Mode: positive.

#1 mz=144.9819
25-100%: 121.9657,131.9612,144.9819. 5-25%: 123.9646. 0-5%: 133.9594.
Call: Likely inorganic or metal-containing ion. Estimated probability 0.80. RT 642 s.

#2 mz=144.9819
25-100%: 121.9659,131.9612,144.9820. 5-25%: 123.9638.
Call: Likely inorganic or metal-containing ion. Estimated probability 0.80. RT 644 s.

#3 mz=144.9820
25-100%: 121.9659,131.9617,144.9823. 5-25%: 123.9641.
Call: Likely inorganic or metal-containing ion. Estimated probability 0.80. RT 644 s.

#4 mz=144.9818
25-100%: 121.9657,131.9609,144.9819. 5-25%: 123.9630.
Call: Likely inorganic or metal-containing ion. Estimated probability 0.80. RT 643 s.

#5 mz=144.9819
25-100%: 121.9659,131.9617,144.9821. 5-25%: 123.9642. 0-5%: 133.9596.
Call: Likely inorganic or metal-containing ion. Estimated probability 0.80. RT 641 s.

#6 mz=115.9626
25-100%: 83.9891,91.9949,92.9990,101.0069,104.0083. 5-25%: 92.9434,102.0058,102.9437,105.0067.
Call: Likely inorganic or metal-containing ion. A better scan would help confirm this. Estimated probability 0.52. RT 642 s.

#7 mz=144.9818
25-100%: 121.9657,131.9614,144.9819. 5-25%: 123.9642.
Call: Likely inorganic or metal-containing ion. Estimated probability 0.80. RT 643 s.

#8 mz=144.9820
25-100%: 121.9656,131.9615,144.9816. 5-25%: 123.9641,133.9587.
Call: Likely inorganic or metal-containing ion. Estimated probability 0.80. RT 641 s.

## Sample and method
Organism or sample type: Citrus sinensis
Acquired on: maXis 4G
Preparation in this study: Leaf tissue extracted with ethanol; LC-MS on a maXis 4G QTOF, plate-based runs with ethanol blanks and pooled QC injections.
Extract: ethanol
Material: leaf
Strain: Valencia orange
Study: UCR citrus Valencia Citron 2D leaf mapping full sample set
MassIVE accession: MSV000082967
